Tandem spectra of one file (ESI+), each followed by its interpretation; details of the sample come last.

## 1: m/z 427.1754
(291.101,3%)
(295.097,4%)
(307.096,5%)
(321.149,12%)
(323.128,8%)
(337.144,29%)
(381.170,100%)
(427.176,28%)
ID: C24H27O7+; most likely C24H26O7 as [M+H]+. No structure assigned. Estimated probability 0.80. RT = 1068 s.
Peak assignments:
427.176: C24H27O7+ precursor
381.170: C23H25O5+
337.144: C21H21O4+
323.128: C20H19O4+
321.149: C21H21O3+
295.097: C18H15O4+

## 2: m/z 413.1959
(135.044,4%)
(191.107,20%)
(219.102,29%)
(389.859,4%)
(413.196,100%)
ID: Tentative composition C24H29O6+. Estimated probability 0.89. RT = 1076 s.
Peak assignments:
413.196: C24H29O6+ precursor
219.102: C13H15O3+
191.107: C12H15O2+
135.044: C8H7O2+

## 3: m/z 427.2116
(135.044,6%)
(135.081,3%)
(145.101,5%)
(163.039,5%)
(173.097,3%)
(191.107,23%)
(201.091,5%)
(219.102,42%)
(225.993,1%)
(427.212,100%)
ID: C25H31O6+; most likely C25H30O6 as [M+H]+. No structure assigned. Estimated probability 0.83. RT = 1076 s.
Peak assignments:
427.212: C25H31O6+ precursor
219.102: C13H15O3+
201.091: C13H13O2+
191.107: C12H15O2+
173.097: C12H13O+
163.039: C9H7O3+
145.101: C11H13+
135.081: C9H11O+
135.044: C8H7O2+

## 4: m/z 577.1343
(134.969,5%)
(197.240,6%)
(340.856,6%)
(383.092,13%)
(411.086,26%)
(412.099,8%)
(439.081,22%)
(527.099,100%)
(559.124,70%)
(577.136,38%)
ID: C30H25O12+; most likely C30H24O12 as [M+H]+. No structure assigned. Estimated probability 0.86. RT = 1085 s.
Possible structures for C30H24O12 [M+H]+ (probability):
0.22 Remisporine B, COC(=O)C1(O)OC2(C(=O)OC)c3c(oc4cc(C)cc(O)c4c3=O)C3c4c(oc5cc(C)cc(O)c5c4=O)CC1C32
0.12 COC1=C(C2C(=O)c3c(O)cc4c(c3C(=O)C2OC)C(=O)OC(C)C4)C(=O)c2c(O)cc3c(c2C1=O)C(=O)OC(C)C3
0.66 other
Peak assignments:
577.136: C30H25O12+ precursor
559.124: C30H23O11+
527.099: C29H19O10+
439.081: C26H15O7+
383.092: C24H15O5+

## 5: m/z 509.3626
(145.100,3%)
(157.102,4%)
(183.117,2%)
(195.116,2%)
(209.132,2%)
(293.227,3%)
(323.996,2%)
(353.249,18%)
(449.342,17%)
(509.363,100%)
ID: Tentative composition C33H49O4+. Estimated probability 0.89. RT = 1086 s.
Peak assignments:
509.363: C33H49O4+ precursor
449.342: C31H45O2+
353.249: C24H33O2+
293.227: C22H29+
209.132: C16H17+
195.116: C15H15+
183.117: C14H15+
157.102: C12H13+

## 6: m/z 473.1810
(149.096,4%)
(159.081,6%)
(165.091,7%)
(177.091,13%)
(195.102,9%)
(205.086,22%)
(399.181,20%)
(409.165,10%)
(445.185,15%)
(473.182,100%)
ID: Tentative composition C25H29O9+. This scan alone may not settle the call. Estimated probability 0.81. RT = 1099 s.
Peak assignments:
473.182: C25H29O9+ precursor
445.185: C24H29O8+
409.165: C24H25O6+
399.181: C23H27O6+
205.086: C12H13O3+
195.102: C11H15O3+
177.091: C11H13O2+
165.091: C10H13O2+
159.081: C11H11O+
149.096: C10H13O+

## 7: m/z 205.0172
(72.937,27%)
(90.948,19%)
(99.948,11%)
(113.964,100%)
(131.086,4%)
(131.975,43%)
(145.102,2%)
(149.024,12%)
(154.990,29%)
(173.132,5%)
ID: Likely inorganic or metal-containing ion. Estimated probability 0.80. RT = 1110 s

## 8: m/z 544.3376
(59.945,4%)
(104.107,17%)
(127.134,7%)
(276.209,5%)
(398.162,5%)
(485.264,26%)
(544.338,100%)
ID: Likely the lipid LPC 18:1 (C26H52NO7P, [M+Na]+). Estimated probability 0.82. RT = 1113 s.
Peak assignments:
544.338: C26H52NNaO7P+ precursor
485.264: C23H43NaO7P+
104.107: C5H14NO+

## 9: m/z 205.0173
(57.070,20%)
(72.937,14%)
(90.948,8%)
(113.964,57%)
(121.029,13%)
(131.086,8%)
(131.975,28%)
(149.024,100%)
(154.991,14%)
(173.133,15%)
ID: Reads as iron adduct ion (FeC7H9N4+). Estimated probability 0.57. RT = 1118 s

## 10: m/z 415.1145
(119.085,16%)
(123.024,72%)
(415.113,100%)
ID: C26H17F2O3+; most likely C26H16F2O3 as [M+H]+. No structure assigned. Likely class: Benzene and substituted derivatives. This scan alone may not settle the call. Estimated probability 0.76. RT = 1119 s.
Possible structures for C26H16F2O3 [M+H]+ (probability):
0.35 O=C(c1ccc(F)cc1)c1ccc(Oc2ccc(C(=O)c3ccc(F)cc3)cc2)cc1
0.04 O=C(c1ccc(Oc2ccc(C(=O)c3cccc(F)c3)cc2)cc1)c1cccc(F)c1
0.61 other
Peak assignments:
415.113: C26H17F2O3+ precursor
123.024: C7H4FO+

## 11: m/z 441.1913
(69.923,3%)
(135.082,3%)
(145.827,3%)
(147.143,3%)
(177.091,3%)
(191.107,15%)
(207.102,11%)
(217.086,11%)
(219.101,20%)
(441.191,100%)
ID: C25H29O7+; most likely C25H28O7 as [M+H]+. No structure assigned. Estimated probability 0.82. RT = 1123 s.
Possible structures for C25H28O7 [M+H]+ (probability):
0.18 Dicitrinone G, CC1=C2C(=COC(C)C2C)C(=O)C(Cc2c(O)c(C)c3c(c2O)C(=O)OC(C)C3C)=C1O
0.03 CC1=C2C(=COC(C)C2C)C(=O)C(CC2=C(O)C3(C)OC34C(=COC(C)C4C)C2=O)=C1O (in silico)
0.79 other
Peak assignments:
441.191: C25H29O7+ precursor
219.101: C13H15O3+
217.086: C13H13O3+
207.102: C12H15O3+
191.107: C12H15O2+
177.091: C11H13O2+

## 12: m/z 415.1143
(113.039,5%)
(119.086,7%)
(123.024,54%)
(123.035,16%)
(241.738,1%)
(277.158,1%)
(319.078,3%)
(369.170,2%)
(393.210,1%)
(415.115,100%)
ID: C26H17F2O3+; most likely C26H16F2O3 as [M+H]+. No structure assigned. Likely class: Benzene and substituted derivatives. Estimated probability 0.82. RT = 1128 s.
Possible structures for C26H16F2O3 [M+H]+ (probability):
0.49 O=C(c1ccc(F)cc1)c1ccc(Oc2ccc(C(=O)c3ccc(F)cc3)cc2)cc1
0.05 O=C(c1ccc(Oc2ccc(C(=O)c3cccc(F)c3)cc2)cc1)c1cccc(F)c1
0.46 other
Peak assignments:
415.115: C26H17F2O3+ precursor
319.078: C20H12FO3+
123.024: C7H4FO+

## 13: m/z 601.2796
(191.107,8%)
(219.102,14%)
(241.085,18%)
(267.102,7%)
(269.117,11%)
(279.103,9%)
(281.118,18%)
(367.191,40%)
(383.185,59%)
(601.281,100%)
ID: Tentative composition C36H41O8+. Estimated probability 0.51. RT = 1137 s.
Peak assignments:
601.281: C36H41O8+ precursor
383.185: C23H27O5+
367.191: C23H27O4+
281.118: C18H17O3+
279.103: C18H15O3+
269.117: C17H17O3+
267.102: C17H15O3+
219.102: C13H15O3+
191.107: C12H15O2+

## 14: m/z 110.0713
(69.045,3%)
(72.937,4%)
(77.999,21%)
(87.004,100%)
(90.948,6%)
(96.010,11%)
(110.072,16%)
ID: Tentative composition C5H8N3+. This scan alone may not settle the call. Some main peaks are unassigned, so the spectrum may be mixed. RT = 1137 s

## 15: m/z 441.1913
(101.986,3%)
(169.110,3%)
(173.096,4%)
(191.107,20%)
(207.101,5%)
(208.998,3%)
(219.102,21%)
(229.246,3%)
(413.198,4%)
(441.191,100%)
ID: C25H29O7+; most likely C25H28O7 as [M+H]+. No structure assigned. Estimated probability 0.83. RT = 1140 s.
Possible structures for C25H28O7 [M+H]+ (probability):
0.18 Dicitrinone G, CC1=C2C(=COC(C)C2C)C(=O)C(Cc2c(O)c(C)c3c(c2O)C(=O)OC(C)C3C)=C1O
0.03 CC1=C2C(=COC(C)C2C)C(=O)C(CC2=C(O)C3(C)OC34C(=COC(C)C4C)C2=O)=C1O (in silico)
0.79 other
Peak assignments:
441.191: C25H29O7+ precursor
219.102: C13H15O3+
207.101: C12H15O3+
191.107: C12H15O2+
173.096: C12H13O+

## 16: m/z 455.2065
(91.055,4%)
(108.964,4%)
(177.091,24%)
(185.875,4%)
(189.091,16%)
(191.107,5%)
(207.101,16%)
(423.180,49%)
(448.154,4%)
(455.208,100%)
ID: Tentative composition C26H31O7+. Estimated probability 0.78. RT = 1150 s.
Peak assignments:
455.208: C26H31O7+ precursor
423.180: C25H27O6+
207.101: C12H15O3+
191.107: C12H15O2+
189.091: C12H13O2+
177.091: C11H13O2+
91.055: C7H7+

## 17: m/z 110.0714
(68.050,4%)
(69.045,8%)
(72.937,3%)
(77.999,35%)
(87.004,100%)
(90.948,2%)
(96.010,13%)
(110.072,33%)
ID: C5H8N3+; most likely C5H7N3 as [M+H]+. No structure assigned. Some main peaks are unassigned, so the spectrum may be mixed. RT = 1150 s

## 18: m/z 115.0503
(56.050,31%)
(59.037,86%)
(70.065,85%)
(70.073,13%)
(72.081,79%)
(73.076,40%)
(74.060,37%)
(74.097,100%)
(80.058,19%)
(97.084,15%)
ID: Tentative composition C4H7N2O2+. RT = 1150 s

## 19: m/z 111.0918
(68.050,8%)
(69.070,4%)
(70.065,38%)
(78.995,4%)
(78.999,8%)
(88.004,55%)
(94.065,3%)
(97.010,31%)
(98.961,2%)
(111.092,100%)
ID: Ion formula C6H11N2+; adduct and structure open. RT = 1151 s

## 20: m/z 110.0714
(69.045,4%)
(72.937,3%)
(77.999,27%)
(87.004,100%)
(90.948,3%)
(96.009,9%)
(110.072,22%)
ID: Tentative composition C5H8N3+. This scan alone may not settle the call. Some main peaks are unassigned, so the spectrum may be mixed. RT = 1159 s

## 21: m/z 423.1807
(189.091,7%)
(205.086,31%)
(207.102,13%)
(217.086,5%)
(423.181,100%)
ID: C25H27O6+; most likely C25H26O6 as [M+H]+. No structure assigned. Estimated probability 0.80. RT = 1161 s.
Peak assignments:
423.181: C25H27O6+ precursor
217.086: C13H13O3+
207.102: C12H15O3+
205.086: C12H13O3+
189.091: C12H13O2+

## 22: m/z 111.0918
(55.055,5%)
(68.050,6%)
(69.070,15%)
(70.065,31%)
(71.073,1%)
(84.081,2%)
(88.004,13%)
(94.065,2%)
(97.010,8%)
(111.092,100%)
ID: Tentative composition C6H11N2+. Estimated probability 0.59. RT = 1163 s.
Peak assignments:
111.092: C6H11N2+ precursor
94.065: C6H8N+
84.081: C5H10N+
70.065: C4H8N+
69.070: C5H9+
68.050: C4H6N+
55.055: C4H7+

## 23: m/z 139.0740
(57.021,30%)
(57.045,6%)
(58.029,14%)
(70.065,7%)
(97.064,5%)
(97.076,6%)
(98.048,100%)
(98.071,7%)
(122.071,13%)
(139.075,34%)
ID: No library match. Formula: undetermined. Small ions: 122.071 C6H8N3+, 98.071 C4H8N3+, 97.076 C5H9N2+, 70.065 C4H8N+. RT = 1170 s

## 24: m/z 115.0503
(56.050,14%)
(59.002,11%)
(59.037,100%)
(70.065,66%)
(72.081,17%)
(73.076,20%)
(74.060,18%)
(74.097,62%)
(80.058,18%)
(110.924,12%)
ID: Tentative composition C4H7N2O2+. RT = 1172 s

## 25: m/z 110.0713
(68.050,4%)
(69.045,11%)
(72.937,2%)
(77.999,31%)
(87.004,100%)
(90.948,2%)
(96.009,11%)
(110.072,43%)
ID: C5H8N3+; most likely C5H7N3 as [M+H]+. No structure assigned. Some main peaks are unassigned, so the spectrum may be mixed. RT = 1177 s

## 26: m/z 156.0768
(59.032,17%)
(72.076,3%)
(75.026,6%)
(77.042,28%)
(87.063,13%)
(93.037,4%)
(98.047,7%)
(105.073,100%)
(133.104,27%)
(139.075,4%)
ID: Tentative composition C6H10N3O2+. Some main peaks are unassigned, so the spectrum may be mixed. RT = 1178 s

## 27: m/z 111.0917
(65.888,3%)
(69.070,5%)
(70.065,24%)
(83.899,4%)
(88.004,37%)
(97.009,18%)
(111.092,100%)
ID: Ion formula C6H11N2+; adduct and structure open. RT = 1180 s

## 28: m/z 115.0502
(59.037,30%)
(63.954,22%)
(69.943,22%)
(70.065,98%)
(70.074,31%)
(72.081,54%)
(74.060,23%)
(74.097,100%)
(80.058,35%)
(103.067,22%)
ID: Tentative composition C4H7N2O2+. RT = 1182 s

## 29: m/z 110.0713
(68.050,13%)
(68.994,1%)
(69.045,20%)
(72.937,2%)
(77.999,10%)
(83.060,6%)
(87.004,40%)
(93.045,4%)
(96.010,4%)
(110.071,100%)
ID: Tentative composition C5H8N3+. RT = 1186 s

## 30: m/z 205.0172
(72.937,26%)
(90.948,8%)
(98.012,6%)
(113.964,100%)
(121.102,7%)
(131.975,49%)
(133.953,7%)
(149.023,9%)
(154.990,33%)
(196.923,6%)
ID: Likely inorganic or metal-containing ion. Estimated probability 0.80. RT = 1189 s

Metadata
Species: Eurotium cristatum
Dataset: Chinese Hunan Fuzhuan brick tea project datasets
